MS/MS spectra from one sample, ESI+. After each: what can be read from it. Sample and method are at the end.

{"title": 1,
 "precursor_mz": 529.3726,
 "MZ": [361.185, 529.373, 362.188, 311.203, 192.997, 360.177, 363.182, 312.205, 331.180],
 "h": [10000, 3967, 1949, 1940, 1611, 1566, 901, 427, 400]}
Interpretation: Likely formula C28H58O3S2 ([M+Na]+, ion C28H58NaO3S2+). Confidence 0.81. Retention time: 25.2 min.
Possible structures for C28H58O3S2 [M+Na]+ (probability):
  CCCCCCCCCCCCS(=O)CCOCCS(=O)CCCCCCCCCCCC (in silico) 21%
  other 79%
Assigned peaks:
  529.373: precursor
  361.185: C16H34NaO3S2+
  311.203: C16H32NaO2S+

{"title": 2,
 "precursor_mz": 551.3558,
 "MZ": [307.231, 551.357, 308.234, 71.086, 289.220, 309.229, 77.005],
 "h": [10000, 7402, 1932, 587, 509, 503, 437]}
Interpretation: Composition C29H52NaO8+; not identified further. Another ion of the same compound would help confirm this. Retention time: 25.7 min.

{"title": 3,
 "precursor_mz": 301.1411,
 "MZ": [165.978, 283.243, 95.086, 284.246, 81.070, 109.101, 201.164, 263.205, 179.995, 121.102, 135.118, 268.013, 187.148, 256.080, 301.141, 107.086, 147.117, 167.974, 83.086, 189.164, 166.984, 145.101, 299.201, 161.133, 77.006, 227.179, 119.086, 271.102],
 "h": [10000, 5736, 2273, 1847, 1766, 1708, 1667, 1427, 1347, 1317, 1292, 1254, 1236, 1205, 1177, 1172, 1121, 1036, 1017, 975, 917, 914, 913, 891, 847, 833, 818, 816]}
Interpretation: Best ion formula, uncertain: C16H22NaO4+. Retention time: 25.5 min.

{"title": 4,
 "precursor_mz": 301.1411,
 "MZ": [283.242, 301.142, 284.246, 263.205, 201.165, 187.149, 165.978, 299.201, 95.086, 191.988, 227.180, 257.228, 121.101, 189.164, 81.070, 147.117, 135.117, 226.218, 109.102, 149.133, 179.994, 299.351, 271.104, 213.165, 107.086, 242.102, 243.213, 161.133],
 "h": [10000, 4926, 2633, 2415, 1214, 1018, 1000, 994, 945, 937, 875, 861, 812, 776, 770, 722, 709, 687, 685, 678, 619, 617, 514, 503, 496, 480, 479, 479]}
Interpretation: Best ion formula, uncertain: C16H22NaO4+. A better scan would help confirm this. Retention time: 25.5 min.

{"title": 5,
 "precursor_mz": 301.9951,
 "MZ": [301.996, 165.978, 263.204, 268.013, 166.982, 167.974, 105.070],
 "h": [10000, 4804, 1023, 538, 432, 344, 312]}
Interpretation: Reads as inorganic or metal-containing ion. Confidence 0.80. Retention time: 25.7 min.

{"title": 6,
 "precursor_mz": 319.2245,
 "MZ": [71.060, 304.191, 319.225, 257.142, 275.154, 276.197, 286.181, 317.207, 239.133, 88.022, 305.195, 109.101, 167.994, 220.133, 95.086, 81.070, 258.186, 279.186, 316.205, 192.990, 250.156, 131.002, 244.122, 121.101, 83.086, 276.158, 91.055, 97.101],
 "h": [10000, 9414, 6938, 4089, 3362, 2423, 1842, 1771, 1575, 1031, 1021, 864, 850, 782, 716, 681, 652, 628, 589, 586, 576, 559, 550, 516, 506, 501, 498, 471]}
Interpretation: Small ions: 121.101 C9H13+, 109.101 C8H13+, 95.086 C7H11+, 83.086 C6H11+, 81.070 C6H9+, 71.060 C3H7N2+. No confident formula. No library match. Retention time: 25.3 min.

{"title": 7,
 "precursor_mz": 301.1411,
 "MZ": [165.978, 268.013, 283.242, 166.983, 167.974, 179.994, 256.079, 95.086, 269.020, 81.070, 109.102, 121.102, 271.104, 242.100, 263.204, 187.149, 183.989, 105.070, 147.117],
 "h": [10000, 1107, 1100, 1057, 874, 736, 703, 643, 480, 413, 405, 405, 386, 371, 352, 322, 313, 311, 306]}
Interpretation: Best ion formula, uncertain: C16H22NaO4+. A better scan would help confirm this. Retention time: 25.6 min.

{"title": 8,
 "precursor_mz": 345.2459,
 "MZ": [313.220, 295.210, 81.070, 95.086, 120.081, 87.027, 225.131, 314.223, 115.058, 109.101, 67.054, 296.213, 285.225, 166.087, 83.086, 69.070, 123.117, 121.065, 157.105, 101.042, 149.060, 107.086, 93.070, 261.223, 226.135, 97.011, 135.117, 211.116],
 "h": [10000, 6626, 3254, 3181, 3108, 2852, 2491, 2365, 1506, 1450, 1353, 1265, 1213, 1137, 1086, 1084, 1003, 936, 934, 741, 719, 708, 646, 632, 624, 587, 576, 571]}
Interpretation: Neutral losses: CH4O to 313.220, C2H4O2 to 285.225. Small ions: 135.117 C10H15+, 123.117 C9H15+, 121.065 C8H9O+, 120.081 C8H10N+, 109.101 C8H13+, 107.086 C8H11+, 95.086 C7H11+, 93.070 C7H9+, 83.086 C6H11+, 81.070 C6H9+, 69.070 C5H9+, 67.054 C5H7+. Possible markers: 120.081 (phenylalanine immonium). Formula candidates: C19H37O3S+, score 0.11. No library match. Retention time: 25.2 min.

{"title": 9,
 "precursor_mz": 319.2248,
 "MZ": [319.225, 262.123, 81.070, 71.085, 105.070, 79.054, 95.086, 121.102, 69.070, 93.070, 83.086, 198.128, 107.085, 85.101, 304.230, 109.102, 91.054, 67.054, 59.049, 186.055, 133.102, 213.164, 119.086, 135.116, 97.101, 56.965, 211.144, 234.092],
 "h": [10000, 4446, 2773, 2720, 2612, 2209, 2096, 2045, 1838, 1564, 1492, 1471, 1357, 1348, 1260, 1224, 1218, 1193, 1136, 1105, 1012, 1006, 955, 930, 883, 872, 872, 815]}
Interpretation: Small ions: 135.116 C10H15+, 121.102 C9H13+, 119.086 C9H11+, 109.102 C8H13+, 107.085 C8H11+, 105.070 C8H9+, 97.101 C7H13+, 95.086 C7H11+, 93.070 C7H9+, 91.054 C7H7+, 85.101 C6H13+, 83.086 C6H11+, 81.070 C6H9+, 79.054 C6H7+, 71.085 C5H11+, 69.070 C5H9+, 67.054 C5H7+, 59.049 C3H7O+. Possible markers: 91.054 (benzyl or tropylium). No confident formula. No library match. Retention time: 25.8 min.

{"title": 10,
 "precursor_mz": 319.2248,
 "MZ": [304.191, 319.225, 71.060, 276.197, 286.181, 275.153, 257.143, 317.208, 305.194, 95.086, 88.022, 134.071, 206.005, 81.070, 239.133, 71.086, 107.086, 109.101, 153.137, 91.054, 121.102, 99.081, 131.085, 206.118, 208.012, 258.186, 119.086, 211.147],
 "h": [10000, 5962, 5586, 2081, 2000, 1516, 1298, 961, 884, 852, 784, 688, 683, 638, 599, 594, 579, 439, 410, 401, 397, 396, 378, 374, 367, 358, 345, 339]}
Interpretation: Small ions: 134.071 C7H8N3+, 107.086 C8H11+, 95.086 C7H11+, 81.070 C6H9+, 71.086 C5H11+, 71.060 C3H7N2+. No confident formula. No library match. Retention time: 25.3 min.

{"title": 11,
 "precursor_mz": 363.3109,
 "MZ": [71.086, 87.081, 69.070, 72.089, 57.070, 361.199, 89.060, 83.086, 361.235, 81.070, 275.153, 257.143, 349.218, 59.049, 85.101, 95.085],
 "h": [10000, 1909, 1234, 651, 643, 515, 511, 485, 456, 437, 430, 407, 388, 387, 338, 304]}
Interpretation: Formula candidates: C20H43O5+, score 0.59. The first would be C20H42O5 as [M+H]+. If C20H43O5+: peaks explained: 87.081 C5H11O+, 83.086 C6H11+, 81.070 C6H9+, 71.086 C5H11+, 69.070 C5H9+, 57.070 C4H9+. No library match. Retention time: 25.4 min.

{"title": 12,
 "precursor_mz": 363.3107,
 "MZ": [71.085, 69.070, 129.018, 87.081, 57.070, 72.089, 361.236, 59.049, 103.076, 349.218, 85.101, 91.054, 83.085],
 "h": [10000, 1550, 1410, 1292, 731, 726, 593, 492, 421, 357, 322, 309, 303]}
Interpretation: Formula candidates: C20H43O5+, score 0.72. The first would be C20H42O5 as [M+H]+. If C20H43O5+: main product ions: 103.076 C5H11O2+, 87.081 C5H11O+, 71.085 C5H11+, 69.070 C5H9+, 59.049 C3H7O+, 57.070 C4H9+. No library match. Retention time: 25.4 min.

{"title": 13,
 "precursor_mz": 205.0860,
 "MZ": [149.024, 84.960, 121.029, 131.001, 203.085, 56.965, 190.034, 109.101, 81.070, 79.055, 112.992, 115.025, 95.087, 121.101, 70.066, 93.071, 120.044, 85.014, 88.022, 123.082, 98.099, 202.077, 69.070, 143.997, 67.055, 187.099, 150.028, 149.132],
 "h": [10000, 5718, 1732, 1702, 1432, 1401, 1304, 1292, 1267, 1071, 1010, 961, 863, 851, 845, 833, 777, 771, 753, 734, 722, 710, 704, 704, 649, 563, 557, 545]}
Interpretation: Best ion formula, uncertain: C12H13O3+. Confidence 0.80. Retention time: 25.7 min.
Assigned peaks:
  149.024: C8H5O3+
  121.101: C9H13+
  121.029: C7H5O2+
  93.071: C7H9+
  81.070: C6H9+
  79.055: C6H7+
  69.070: C5H9+
  67.055: C5H7+

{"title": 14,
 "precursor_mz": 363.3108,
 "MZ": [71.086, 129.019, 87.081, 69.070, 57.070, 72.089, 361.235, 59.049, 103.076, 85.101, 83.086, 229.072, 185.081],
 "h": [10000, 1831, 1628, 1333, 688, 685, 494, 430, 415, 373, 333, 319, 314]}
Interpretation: Formula candidates: C20H43O5+, score 0.70. The first would be C20H42O5 as [M+H]+. If C20H43O5+: peaks explained: 103.076 C5H11O2+, 87.081 C5H11O+, 71.086 C5H11+, 69.070 C5H9+, 59.049 C3H7O+, 57.070 C4H9+. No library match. Retention time: 25.5 min.

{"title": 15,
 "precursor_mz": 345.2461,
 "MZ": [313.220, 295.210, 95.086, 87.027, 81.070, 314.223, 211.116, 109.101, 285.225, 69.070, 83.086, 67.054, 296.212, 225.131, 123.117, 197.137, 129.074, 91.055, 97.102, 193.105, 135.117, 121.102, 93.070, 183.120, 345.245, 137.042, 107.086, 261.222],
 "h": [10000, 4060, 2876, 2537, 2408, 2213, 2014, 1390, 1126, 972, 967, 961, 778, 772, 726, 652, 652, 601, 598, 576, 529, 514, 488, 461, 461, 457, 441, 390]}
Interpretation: Neutral losses: CH4O to 313.220, C2H4O2 to 285.225. Small ions: 135.117 C10H15+, 123.117 C9H15+, 121.102 C9H13+, 109.101 C8H13+, 97.102 C7H13+, 95.086 C7H11+, 91.055 C7H7+, 83.086 C6H11+, 81.070 C6H9+, 69.070 C5H9+, 67.054 C5H7+. Formula candidates: C19H37O3S+, score 0.17. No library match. Retention time: 25.3 min.

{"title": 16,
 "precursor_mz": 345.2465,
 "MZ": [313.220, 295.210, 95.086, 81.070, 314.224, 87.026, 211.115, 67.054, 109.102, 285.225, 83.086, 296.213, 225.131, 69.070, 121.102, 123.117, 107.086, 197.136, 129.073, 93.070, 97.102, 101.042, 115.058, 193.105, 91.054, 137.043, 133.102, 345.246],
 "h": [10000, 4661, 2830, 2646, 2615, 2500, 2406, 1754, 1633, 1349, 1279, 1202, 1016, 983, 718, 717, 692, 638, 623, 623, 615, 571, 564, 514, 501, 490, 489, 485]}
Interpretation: Neutral losses: CH4O to 313.220. Small ions: 123.117 C9H15+, 121.102 C9H13+, 109.102 C8H13+, 107.086 C8H11+, 97.102 C7H13+, 95.086 C7H11+, 93.070 C7H9+, 91.054 C7H7+, 83.086 C6H11+, 81.070 C6H9+, 69.070 C5H9+, 67.054 C5H7+. Formula candidates: C19H37O3S+, score 0.09. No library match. Retention time: 25.3 min.

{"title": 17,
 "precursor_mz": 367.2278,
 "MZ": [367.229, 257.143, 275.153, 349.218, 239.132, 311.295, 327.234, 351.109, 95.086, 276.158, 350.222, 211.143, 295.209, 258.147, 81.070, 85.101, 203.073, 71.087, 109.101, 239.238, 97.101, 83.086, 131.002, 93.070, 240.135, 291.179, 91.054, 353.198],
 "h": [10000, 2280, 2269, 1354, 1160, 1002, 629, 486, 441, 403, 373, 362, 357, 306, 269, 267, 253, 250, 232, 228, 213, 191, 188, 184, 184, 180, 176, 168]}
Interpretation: Best ion formula, uncertain: C24H31O3+. The call may need more than this one scan. Retention time: 25.3 min.

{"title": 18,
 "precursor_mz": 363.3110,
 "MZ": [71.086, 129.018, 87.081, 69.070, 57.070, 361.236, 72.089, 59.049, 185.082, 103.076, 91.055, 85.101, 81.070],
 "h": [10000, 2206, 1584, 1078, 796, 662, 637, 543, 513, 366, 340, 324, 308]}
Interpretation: Formula candidates: C20H43O5+, score 0.72. The first would be C20H42O5 as [M+H]+. If C20H43O5+: fragment formulas: 87.081 C5H11O+, 71.086 C5H11+, 69.070 C5H9+, 59.049 C3H7O+, 57.070 C4H9+. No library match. Retention time: 25.4 min.

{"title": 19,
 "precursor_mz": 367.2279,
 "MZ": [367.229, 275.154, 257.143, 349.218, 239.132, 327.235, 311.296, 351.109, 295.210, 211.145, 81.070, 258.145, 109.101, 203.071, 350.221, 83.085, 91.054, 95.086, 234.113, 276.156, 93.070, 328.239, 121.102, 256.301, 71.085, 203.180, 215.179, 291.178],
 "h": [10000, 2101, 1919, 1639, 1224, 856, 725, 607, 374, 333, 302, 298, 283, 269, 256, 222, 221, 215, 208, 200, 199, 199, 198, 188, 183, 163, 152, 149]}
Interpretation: Neutral losses: H2O to 349.218. Small ions: 121.102 C9H13+, 109.101 C8H13+, 95.086 C7H11+, 93.070 C7H9+, 91.054 C7H7+, 83.085 C6H11+, 81.070 C6H9+, 71.085 C5H11+. No confident formula. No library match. Retention time: 25.3 min.

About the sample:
Instrument: maXis
Preparation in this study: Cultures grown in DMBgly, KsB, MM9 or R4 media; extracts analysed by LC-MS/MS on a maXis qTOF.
This injection: medium: KsB; run type: medium control
Title: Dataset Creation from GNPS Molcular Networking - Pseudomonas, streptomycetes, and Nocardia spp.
